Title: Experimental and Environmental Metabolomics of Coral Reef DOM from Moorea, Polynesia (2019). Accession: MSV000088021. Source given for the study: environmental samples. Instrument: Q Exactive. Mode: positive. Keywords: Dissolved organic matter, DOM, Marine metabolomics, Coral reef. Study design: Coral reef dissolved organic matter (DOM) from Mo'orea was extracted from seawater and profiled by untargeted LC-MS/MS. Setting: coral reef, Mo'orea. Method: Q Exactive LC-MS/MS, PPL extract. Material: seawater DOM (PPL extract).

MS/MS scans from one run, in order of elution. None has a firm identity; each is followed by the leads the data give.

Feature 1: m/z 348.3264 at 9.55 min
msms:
  81.0701: 5  # C6H9+
  83.0857: 7  # C6H11+
  85.0649: 3  # C5H9O+
  91.0543: 30  # C7H7+
  93.0699: 3  # C7H9+
  95.0856: 5  # C7H11+
  97.1013: 6  # C7H13+
  99.0441: 3
  105.0699: 2  # C8H9+
  107.0856: 4  # C8H11+
  109.1012: 4  # C8H13+
  119.0856: 5  # C9H11+
  121.1013: 3
  123.0805: 3
  133.1014: 3
  135.0805: 3
  136.1122: 21  # C9H14N+
  149.0963: 3
  151.1117: 3  # C10H15O+
  159.1015: 7
  167.1068: 4
  211.2057: 9  # C14H27O+
  240.2688: 5  # C16H34N+
  256.2636: 5  # C16H34NO+
  277.1797: 3
  312.3265: 3
  313.1518: 4
  348.3282: 100  # C23H42NO+ (precursor)
Call: The ion is C23H42NO+. Class: Benzene and substituted derivatives. This scan alone may not settle the call. Estimated probability 0.94.

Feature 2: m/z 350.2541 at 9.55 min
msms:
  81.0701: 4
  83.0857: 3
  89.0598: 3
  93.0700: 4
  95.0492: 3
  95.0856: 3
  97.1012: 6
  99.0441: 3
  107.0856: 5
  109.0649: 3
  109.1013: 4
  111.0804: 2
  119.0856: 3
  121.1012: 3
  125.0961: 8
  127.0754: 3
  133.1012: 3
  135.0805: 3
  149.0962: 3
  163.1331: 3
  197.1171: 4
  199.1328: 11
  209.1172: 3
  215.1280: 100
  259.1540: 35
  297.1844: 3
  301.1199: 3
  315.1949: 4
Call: The ion is C17H36NO6+. Much of the strong signal is not assigned to this ion.

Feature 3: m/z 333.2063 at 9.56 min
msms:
  81.0701: 32  # C6H9+
  85.0649: 35  # C5H9O+
  93.0700: 40  # C7H9+
  95.0856: 45  # C7H11+
  98.9843: 32
  99.0441: 36  # C5H7O2+
  105.0700: 32  # C8H9+
  107.0856: 51  # C8H11+
  109.0649: 41  # C7H9O+
  119.0854: 32  # C9H11+
  121.0648: 26  # C8H9O+
  121.1012: 37
  122.0812: 100
  123.0807: 27
  125.0962: 40  # C8H13O+
  131.0857: 29  # C10H11+
  133.1013: 29
  135.0806: 33
  145.1013: 46  # C11H13+
  147.0806: 28  # C10H11O+
  149.0963: 65
  151.1120: 43  # C10H15O+
  159.1170: 40  # C12H15+
  167.1069: 52  # C10H15O2+
  215.1273: 79  # C11H19O4+
  297.1848: 52  # C20H25O2+
  315.1958: 76  # C20H27O3+
  333.2022: 72
Call: The ion is C20H29O4+. Estimated probability 1.00.

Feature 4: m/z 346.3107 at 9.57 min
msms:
  81.0701: 13  # C6H9+
  85.0649: 9  # C5H9O+
  91.0543: 28  # C7H7+
  93.0700: 9  # C7H9+
  95.0492: 7  # C6H7O+
  95.0856: 16  # C7H11+
  97.0649: 10  # C6H9O+
  99.0441: 8
  107.0857: 8  # C8H11+
  109.0650: 8  # C7H9O+
  109.1013: 10  # C8H13+
  119.0856: 11  # C9H11+
  121.1011: 11
  125.0598: 12
  127.1118: 8  # C8H15O+
  135.0806: 11
  139.1118: 9  # C9H15O+
  149.0961: 8
  155.1067: 6
  155.1429: 7  # C10H19O+
  157.1224: 16
  167.1069: 13
  183.1022: 6
  211.2058: 63  # C14H27O+
  233.1902: 7  # C16H25O+
  297.1706: 15
  311.1689: 9
  346.3109: 100  # C23H40NO+ (precursor)
Call: The ion is C23H40NO+. This scan alone may not settle the call. Estimated probability 0.93.

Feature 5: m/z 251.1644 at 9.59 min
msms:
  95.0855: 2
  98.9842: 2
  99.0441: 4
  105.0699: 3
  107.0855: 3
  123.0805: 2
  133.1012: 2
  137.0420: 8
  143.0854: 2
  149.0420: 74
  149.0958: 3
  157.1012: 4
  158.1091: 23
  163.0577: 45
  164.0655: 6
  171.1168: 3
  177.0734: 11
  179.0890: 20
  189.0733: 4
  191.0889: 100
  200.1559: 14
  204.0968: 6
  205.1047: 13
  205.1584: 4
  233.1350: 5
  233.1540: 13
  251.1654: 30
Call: Best ion formula, uncertain: C15H23O3+. This scan alone may not settle the call. Much of the strong signal is not assigned to this ion.

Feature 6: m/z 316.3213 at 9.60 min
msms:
  81.0701: 2  # C6H9+
  83.0858: 1  # C6H11+
  85.1014: 3  # C6H13+
  88.0758: 12  # C4H10NO+
  93.0701: 2  # C7H9+
  95.0856: 3  # C7H11+
  97.1013: 1  # C7H13+
  99.0441: 1
  106.0864: 28  # C4H12NO2+
  107.0857: 2  # C8H11+
  109.1013: 2  # C8H13+
  111.0807: 1
  119.0857: 1
  121.1013: 3
  123.0806: 1
  133.1015: 1
  137.0598: 2
  139.0755: 3
  159.1170: 1
  181.1226: 2
  183.1018: 1
  217.1595: 1
  227.2006: 1
  239.1638: 1
  245.2269: 1
  267.1614: 1
  281.2110: 1
  316.3228: 100  # C19H42NO2+ (precursor)
Call: Best ion formula, uncertain: C19H42NO2+. This scan alone may not settle the call. Estimated probability 0.83.
Chance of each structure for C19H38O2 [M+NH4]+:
FA 19:0, CCCCCCCCCCCCCCCCCCC(=O)O (0.19)
Methyl stearate, CCCCCCCCCCCCCCCCCC(=O)OC (0.17)
none of these (0.64)

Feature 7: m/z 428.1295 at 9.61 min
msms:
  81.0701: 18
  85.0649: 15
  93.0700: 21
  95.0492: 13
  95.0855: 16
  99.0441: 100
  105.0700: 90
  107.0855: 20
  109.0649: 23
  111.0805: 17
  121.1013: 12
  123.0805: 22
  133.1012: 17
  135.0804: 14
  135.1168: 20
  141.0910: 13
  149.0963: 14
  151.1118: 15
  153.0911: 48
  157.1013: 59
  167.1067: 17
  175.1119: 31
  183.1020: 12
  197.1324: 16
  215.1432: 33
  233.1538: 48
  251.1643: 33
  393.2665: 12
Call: Small ions: 167.1067 C10H15O2+, 157.1013 C12H13+, 153.0911 C9H13O2+, 151.1118 C10H15O+, 141.0910 C8H13O2+, 135.1168 C10H15+, 111.0805 C7H11O+, 109.0649 C7H9O+, 107.0855 C8H11+, 105.0700 C8H9+, 99.0441 C5H7O2+, 95.0855 C7H11+, 95.0492 C6H7O+, 93.0700 C7H9+, 85.0649 C5H9O+, 81.0701 C6H9+. Tentative formulas, best first: C17H22N3O10+, score 0.13.

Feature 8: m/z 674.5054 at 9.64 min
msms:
  97.0649: 4
  99.0444: 3
  99.0806: 6  # C6H11O+
  101.0963: 5  # C6H13O+
  109.0649: 2
  115.0755: 16  # C6H11O2+
  117.0911: 100  # C6H13O2+
  149.0964: 2
  175.1331: 42  # C9H19O3+
  233.1750: 17  # C12H25O4+
  272.2951: 3
  291.2173: 4
Call: [M+NH4]+ of C33H68O12, probably PPG (11), CC(O)COC(C)COC(C)COC(C)COC(C)COC(C)COC(C)COC(C)COC(C)COC(C)COC(C)CO. Estimated probability 0.71.
Chance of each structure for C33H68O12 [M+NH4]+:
PPG (11), CC(O)COC(C)COC(C)COC(C)COC(C)COC(C)COC(C)COC(C)COC(C)COC(C)COC(C)CO (0.71)
none of these (0.29)

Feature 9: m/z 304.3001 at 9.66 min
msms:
  81.0700: 2
  85.0649: 2
  85.1013: 4  # C6H13+
  91.0543: 76  # C7H7+
  95.0857: 2
  99.0442: 8
  105.0699: 2
  113.0599: 2
  119.0857: 2
  125.0963: 2
  134.0964: 3
  136.1122: 74  # C9H14N+
  141.0549: 3
  156.1749: 9  # C10H22N+
  158.1907: 2
  192.1516: 2
  212.2374: 17  # C14H30N+
  256.2637: 2
  268.3001: 9
  287.1400: 2
  287.1666: 2
  304.3015: 100  # C21H38N+ (precursor)
Call: Likely formula C21H38N ([M]+, ion C21H38N+). Class: Benzene and substituted derivatives. Estimated probability 0.87.
Chance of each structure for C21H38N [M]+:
Benzododecinium, CCCCCCCCCCCC[N+](C)(C)Cc1ccccc1 (0.30)
benzyl-dodecan-2-yl-dimethylazanium, CCCCCCCCCCC(C)[N+](C)(C)Cc1ccccc1 (0.05)
none of these (0.65)

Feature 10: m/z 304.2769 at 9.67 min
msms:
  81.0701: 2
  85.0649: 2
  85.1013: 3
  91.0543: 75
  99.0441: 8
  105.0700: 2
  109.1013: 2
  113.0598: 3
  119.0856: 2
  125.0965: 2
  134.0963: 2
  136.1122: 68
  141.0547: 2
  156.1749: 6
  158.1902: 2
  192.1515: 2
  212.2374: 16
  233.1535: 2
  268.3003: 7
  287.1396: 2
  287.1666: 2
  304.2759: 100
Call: Best ion formula, uncertain: C18H39ClN+.

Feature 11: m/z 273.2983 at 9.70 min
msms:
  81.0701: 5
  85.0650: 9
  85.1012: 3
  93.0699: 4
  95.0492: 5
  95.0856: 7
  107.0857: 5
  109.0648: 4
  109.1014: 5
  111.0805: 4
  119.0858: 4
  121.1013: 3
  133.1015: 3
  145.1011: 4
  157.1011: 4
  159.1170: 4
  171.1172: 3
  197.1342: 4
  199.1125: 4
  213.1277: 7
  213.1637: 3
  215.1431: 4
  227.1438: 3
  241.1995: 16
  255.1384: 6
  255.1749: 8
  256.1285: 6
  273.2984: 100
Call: Best ion formula, uncertain: C17H38NO+. The selected precursor is its M+1 isotope peak.

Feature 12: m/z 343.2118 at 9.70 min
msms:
  81.0701: 3
  83.0857: 6  # C6H11+
  85.0649: 2
  93.0700: 7  # C7H9+
  95.0492: 4  # C6H7O+
  95.0856: 3
  97.0649: 29  # C6H9O+
  99.0441: 2
  101.0598: 13  # C5H9O2+
  105.0700: 2
  109.0649: 3
  109.1013: 19  # C8H13+
  111.0805: 35  # C7H11O+
  115.0754: 13  # C6H11O2+
  119.0493: 6  # C8H7O+
  119.0857: 3
  121.0649: 5  # C8H9O+
  127.0755: 4  # C7H11O2+
  129.0547: 15  # C6H9O3+
  129.0911: 3
  137.0961: 2
  139.0754: 80  # C8H11O2+
  155.0706: 4
  155.1068: 10  # C9H15O2+
  157.0861: 100  # C8H13O3+
  173.1175: 15  # C9H17O3+
  185.0812: 3
  311.1856: 45  # C17H27O5+
Call: Likely formula C18H30O6 ([M+H]+, ion C18H31O6+). Estimated probability 0.86.

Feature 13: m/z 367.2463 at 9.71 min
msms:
  81.0702: 4  # C6H9+
  85.0650: 3  # C5H9O+
  93.0700: 4  # C7H9+
  95.0492: 3  # C6H7O+
  95.0856: 4  # C7H11+
  99.0443: 3  # C5H7O2+
  105.0700: 3  # C8H9+
  107.0857: 5  # C8H11+
  109.0648: 4  # C7H9O+
  109.1015: 3  # C8H13+
  111.0806: 3  # C7H11O+
  119.0856: 4  # C9H11+
  121.1013: 14
  123.0806: 4
  125.0962: 3  # C8H13O+
  133.1014: 3
  135.1171: 2  # C10H15+
  137.0965: 3  # C9H13O+
  145.1014: 3  # C11H13+
  149.0601: 5  # C9H9O2+
  149.0964: 3
  159.1173: 3  # C12H15+
  167.1071: 3  # C10H15O2+
  177.1276: 3  # C12H17O+
  183.1017: 3  # C10H15O3+
  203.0621: 6
  331.2270: 3
  367.2460: 100  # C19H36NaO5+ (precursor)
Call: Likely formula C19H36O5 ([M+Na]+, ion C19H36NaO5+). This ion alone may not settle the call. Estimated probability 0.74.

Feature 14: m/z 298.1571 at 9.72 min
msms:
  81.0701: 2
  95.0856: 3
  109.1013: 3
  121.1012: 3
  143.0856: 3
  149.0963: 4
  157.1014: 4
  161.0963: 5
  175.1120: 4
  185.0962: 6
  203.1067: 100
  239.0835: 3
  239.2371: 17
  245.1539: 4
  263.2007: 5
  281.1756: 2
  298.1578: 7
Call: Tentative formulas, best first: C16H25ClNO2+, score 0.25.

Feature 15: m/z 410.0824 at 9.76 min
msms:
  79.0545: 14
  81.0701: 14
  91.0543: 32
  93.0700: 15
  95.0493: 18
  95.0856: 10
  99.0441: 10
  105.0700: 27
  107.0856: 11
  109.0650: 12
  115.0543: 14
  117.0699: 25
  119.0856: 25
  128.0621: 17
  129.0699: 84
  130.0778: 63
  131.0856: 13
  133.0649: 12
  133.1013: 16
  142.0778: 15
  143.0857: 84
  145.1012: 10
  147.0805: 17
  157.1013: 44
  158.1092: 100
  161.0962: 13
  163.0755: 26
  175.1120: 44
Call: Small ions: 157.1013 C12H13+, 145.1012 C11H13+, 143.0857 C11H11+, 131.0856 C10H11+, 129.0699 C10H9+, 119.0856 C9H11+, 117.0699 C9H9+, 115.0543 C9H7+, 109.0650 C7H9O+, 107.0856 C8H11+, 105.0700 C8H9+, 99.0441 C5H7O2+, 95.0856 C7H11+, 95.0493 C6H7O+, 93.0700 C7H9+, 91.0543 C7H7+, 81.0701 C6H9+, 79.0545 C6H7+. Possible markers: 91.0543 (benzyl or tropylium). Tentative formulas, best first: C19H21ClNO5S+, score 0.12; C12H22NNaO11P+, score 0.11.

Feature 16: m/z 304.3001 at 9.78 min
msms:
  91.0541: 69  # C7H7+
  212.2371: 34  # C14H30N+
  304.2997: 100  # C21H38N+ (precursor)
Call: Benzododecinium, CCCCCCCCCCCC[N+](C)(C)Cc1ccccc1 or a close isomer (C21H38N, [M]+). Estimated probability 0.97.
Chance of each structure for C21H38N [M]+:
Benzododecinium, CCCCCCCCCCCC[N+](C)(C)Cc1ccccc1 (0.97)
none of these (0.03)

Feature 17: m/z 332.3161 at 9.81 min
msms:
  81.0701: 7  # C6H9+
  83.0857: 6  # C6H11+
  85.0649: 3  # C5H9O+
  88.0759: 7  # C4H10NO+
  91.0543: 3  # C7H7+
  93.0700: 14  # C7H9+
  95.0856: 15  # C7H11+
  97.0649: 4  # C6H9O+
  97.1013: 3  # C7H13+
  99.0442: 4  # C5H7O2+
  107.0856: 11  # C8H11+
  109.1013: 10  # C8H13+
  111.0806: 6  # C7H11O+
  118.0864: 4  # C5H12NO2+
  119.0857: 4  # C9H11+
  121.1013: 12
  122.0813: 13  # C4H12NO3+
  125.0962: 5  # C8H13O+
  135.1170: 32  # C10H15+
  139.1118: 3  # C9H15O+
  143.1069: 5  # C8H15O2+
  149.1325: 6  # C11H17+
  153.1277: 6  # C10H17O+
  157.1226: 6  # C9H17O2+
  191.1796: 9
  239.1644: 17
  284.2951: 33  # C18H38NO+
  332.3174: 100  # C19H42NO3+ (precursor)
Call: Best ion formula, uncertain: C19H42NO3+. This scan alone may not settle the call. Estimated probability 0.69.

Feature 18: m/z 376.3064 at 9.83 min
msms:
  81.0701: 7  # C6H9+
  83.0857: 17  # C6H11+
  89.0598: 11
  91.0543: 10  # C7H7+
  93.0700: 16  # C7H9+
  95.0856: 24  # C7H11+
  97.0649: 8  # C6H9O+
  99.0443: 6  # C5H7O2+
  107.0856: 28  # C8H11+
  109.0650: 7  # C7H9O+
  109.1013: 15  # C8H13+
  111.0806: 9  # C7H11O+
  119.0856: 8  # C9H11+
  121.1013: 26
  123.0806: 5
  123.1170: 5  # C9H15+
  125.0963: 8  # C8H13O+
  133.0861: 5
  133.1012: 5
  135.1169: 100  # C10H15+
  137.0963: 5  # C9H13O+
  149.1327: 13  # C11H17+
  151.0966: 16  # C6H15O4+
  153.1274: 10  # C10H17O+
  169.1224: 5  # C10H17O2+
  191.1796: 34  # C14H23+
  209.1902: 7
  376.3014: 47
Call: Likely formula C20H38O5 ([M+NH4]+, ion C20H42NO5+). Estimated probability 0.87.

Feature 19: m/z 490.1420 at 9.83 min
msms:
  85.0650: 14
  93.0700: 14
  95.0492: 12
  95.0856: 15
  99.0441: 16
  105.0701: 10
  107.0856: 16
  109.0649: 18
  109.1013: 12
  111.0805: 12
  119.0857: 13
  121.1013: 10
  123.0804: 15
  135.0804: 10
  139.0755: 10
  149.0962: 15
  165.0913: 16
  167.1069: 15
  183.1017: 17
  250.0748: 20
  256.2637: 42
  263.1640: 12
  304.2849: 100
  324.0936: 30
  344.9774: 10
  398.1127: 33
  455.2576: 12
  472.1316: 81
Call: Losses from the precursor: H2O to 472.1316. Small ions: 167.1069 C10H15O2+, 165.0913 C10H13O2+, 139.0755 C8H11O2+, 119.0857 C9H11+, 111.0805 C7H11O+, 109.1013 C8H13+, 109.0649 C7H9O+, 107.0856 C8H11+, 105.0701 C8H9+, 99.0441 C5H7O2+, 95.0856 C7H11+, 95.0492 C6H7O+, 93.0700 C7H9+, 85.0650 C5H9O+.
